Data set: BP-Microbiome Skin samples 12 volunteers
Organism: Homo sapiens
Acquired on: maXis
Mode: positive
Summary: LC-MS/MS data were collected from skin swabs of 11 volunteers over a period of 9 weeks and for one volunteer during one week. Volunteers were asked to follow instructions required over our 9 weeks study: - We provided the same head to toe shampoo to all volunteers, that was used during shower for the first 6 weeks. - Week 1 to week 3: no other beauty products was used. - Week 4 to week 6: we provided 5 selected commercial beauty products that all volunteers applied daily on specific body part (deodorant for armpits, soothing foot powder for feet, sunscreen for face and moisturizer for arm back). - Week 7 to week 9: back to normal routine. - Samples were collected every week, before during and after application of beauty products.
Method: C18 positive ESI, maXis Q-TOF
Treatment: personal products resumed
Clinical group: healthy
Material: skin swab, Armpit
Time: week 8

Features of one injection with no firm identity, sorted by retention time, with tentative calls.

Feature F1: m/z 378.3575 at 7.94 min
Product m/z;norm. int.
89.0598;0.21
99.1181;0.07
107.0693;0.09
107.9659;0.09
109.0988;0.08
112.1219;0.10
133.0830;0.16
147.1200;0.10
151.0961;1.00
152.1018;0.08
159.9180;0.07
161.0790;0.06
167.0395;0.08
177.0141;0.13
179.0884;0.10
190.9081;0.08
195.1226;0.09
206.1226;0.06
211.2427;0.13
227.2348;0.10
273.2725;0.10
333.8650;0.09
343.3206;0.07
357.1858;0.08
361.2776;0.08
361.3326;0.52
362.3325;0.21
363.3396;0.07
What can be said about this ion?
Likely formula C21H44O4 ([M+NH4]+, ion C21H48NO4+).
Candidates for C21H44O4 [M+NH4]+, with the chance of each: 2-[2-(2-pentadecoxyethoxy)ethoxy]ethanol, CCCCCCCCCCCCCCCOCCOCCOCCO: 48%; none of these: 52%
Peak assignments: 361.3326 C21H45O4+ loss of NH3; 343.3206 C21H43O3+ loss of H2O + NH3; 151.0961 C6H15O4+; 107.0693 C4H11O3+; 99.1181 C7H15+

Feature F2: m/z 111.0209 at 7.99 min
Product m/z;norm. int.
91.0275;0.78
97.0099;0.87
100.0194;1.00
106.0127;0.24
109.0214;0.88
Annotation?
Best ion formula, uncertain: C2H8O3P+. This scan alone may not settle the call. Much of the strong signal is not assigned to this ion.

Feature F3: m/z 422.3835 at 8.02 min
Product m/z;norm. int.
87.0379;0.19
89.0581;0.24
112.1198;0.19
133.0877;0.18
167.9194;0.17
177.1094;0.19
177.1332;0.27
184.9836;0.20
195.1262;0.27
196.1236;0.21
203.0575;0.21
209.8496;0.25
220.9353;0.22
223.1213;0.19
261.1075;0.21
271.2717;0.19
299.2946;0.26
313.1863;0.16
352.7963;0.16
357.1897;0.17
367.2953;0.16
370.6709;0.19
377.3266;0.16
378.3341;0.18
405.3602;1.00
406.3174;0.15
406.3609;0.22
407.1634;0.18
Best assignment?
Best ion formula, uncertain: C23H52NO5+. This scan alone may not settle the call. Much of the strong signal is not assigned to this ion.

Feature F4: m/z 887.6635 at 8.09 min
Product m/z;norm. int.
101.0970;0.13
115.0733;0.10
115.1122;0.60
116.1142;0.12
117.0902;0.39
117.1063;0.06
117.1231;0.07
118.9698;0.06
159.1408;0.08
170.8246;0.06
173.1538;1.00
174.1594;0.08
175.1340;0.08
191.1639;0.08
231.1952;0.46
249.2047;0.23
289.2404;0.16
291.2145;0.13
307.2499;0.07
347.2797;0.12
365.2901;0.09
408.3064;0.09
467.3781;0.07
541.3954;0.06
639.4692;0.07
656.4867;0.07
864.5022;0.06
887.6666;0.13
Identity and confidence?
Best ion formula, uncertain: C46H95O15+. Likely class: Organooxygen compounds.
Candidates for C46H94O15 [M+H]+, with the chance of each: CCCCOCC(C)OCC(C)OCC(C)OCC(C)OCC(C)OCC(C)OCC(C)OCC(C)OCC(C)OCC(C)OCC(C)OCC(C)OCC(C)OCC(C)O: 37%; CCCCOC(C)COC(C)COC(C)COC(C)COC(C)COC(C)COC(C)COC(C)COC(C)COC(C)COC(C)COC(C)COC(C)COC(C)CO: 14%; none of these: 49%
Peak assignments: 887.6666 precursor; 639.4692 C33H67O11+; 541.3954 C27H57O10+; 365.2901 C19H41O6+; 347.2797 C19H39O5+; 307.2499 C16H35O5+; 291.2145 C15H31O5+; 249.2047 C13H29O4+; 231.1952 C13H27O3+; 191.1639 C10H23O3+; 175.1340 C9H19O3+; 173.1538 C10H21O2+; 117.0902 C6H13O2+; 115.1122 C7H15O+; 101.0970 C6H13O+

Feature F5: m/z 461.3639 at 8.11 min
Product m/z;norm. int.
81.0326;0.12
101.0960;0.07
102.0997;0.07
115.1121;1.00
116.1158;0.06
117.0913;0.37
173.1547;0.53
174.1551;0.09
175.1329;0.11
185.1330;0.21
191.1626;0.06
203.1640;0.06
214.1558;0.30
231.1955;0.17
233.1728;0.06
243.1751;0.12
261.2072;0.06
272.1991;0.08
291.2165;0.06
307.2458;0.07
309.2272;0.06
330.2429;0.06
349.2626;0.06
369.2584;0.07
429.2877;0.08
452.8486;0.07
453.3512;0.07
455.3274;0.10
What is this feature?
Best ion formula, uncertain: C29H49O4+. This scan alone may not settle the call.
Candidates for C29H48O4 [M+H]+, with the chance of each: Lexacalcitol, C=C1C(=CC=C2CCCC3(C)C2CCC3C(C)OCCCC(O)(CC)CC)CC(O)CC1O: 10%; none of these: 90%
Peak assignments: 261.2072 C14H29O4+; 243.1751 C17H23O+; 233.1728 C12H25O4+; 231.1955 C13H27O3+; 203.1640 C11H23O3+; 191.1626 C10H23O3+; 185.1330 C14H17+; 175.1329 C9H19O3+; 173.1547 C10H21O2+; 117.0913 C6H13O2+; 115.1121 C7H15O+; 101.0960 C6H13O+; 81.0326 C5H5O+

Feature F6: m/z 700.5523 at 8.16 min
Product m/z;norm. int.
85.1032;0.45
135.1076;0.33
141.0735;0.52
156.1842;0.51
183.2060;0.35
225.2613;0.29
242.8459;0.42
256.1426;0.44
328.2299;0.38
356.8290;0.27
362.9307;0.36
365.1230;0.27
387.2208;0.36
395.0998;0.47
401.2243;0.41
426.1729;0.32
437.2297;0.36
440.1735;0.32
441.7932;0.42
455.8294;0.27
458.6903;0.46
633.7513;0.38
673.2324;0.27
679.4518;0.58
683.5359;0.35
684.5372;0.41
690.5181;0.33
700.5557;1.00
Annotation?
Best ion formula, uncertain: C36H78NO11+. This scan alone may not settle the call. Much of the strong signal is not assigned to this ion.

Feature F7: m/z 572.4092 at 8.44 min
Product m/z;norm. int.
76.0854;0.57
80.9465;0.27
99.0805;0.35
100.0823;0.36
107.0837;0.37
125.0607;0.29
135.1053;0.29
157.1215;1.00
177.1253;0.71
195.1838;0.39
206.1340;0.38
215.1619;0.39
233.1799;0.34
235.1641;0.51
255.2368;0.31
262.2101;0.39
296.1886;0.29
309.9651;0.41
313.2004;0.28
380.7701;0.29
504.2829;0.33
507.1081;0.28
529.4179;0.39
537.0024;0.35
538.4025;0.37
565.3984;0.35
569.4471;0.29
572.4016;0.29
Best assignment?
By mass alone: 125.0607 C7H9O2+, 76.0854 C2H10N3+.

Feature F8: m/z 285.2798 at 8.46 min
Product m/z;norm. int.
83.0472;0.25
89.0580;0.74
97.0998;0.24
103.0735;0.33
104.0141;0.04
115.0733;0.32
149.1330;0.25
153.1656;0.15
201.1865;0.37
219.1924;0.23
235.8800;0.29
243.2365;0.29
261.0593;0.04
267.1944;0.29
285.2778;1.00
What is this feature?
Likely formula C18H36O2 ([M+H]+, ion C18H37O2+). Much of the strong signal is not assigned to this ion.

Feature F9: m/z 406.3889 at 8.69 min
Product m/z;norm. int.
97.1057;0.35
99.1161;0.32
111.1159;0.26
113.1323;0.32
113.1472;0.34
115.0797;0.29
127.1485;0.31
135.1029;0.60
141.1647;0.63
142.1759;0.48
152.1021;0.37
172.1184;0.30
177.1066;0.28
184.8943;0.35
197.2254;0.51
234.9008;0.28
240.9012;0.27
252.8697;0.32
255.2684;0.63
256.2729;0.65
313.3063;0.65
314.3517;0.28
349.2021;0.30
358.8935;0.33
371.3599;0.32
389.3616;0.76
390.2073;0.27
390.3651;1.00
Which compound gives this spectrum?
Composition C23H52NO4+; not identified further. This scan alone may not settle the call. Much of the strong signal is not assigned to this ion.

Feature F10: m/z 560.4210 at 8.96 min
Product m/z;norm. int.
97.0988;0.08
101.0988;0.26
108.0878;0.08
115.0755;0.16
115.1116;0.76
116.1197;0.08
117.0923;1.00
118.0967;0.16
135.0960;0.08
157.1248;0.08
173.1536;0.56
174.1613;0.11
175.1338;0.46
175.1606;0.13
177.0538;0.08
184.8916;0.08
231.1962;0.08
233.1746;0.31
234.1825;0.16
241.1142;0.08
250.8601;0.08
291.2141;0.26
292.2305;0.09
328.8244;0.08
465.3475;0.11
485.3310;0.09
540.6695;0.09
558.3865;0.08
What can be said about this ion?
By mass alone: 174.1613 C8H20N3O+, 117.0923 C6H13O2+.

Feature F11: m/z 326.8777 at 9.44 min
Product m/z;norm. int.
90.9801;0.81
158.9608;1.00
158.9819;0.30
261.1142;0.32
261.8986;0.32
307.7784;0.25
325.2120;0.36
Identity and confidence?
Probably not a sample metabolite as such: salt cluster ion, C2H4O4Cl2F3Na3K+.

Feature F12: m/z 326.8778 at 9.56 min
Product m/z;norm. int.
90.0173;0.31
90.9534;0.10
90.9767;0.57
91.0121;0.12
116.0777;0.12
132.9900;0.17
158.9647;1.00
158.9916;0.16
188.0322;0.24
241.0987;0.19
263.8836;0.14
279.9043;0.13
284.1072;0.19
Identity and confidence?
Reads as inorganic or metal-containing ion. This scan alone may not settle the call.

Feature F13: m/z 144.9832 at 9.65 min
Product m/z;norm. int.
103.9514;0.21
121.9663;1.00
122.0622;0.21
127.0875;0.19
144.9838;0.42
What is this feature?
Best ion formula, uncertain: C5H2N2NaS+. Much of the strong signal is not assigned to this ion.

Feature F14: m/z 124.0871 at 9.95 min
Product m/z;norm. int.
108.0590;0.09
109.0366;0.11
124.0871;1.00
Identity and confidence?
Best ion formula, uncertain: C6H10N3+. This scan alone may not settle the call.
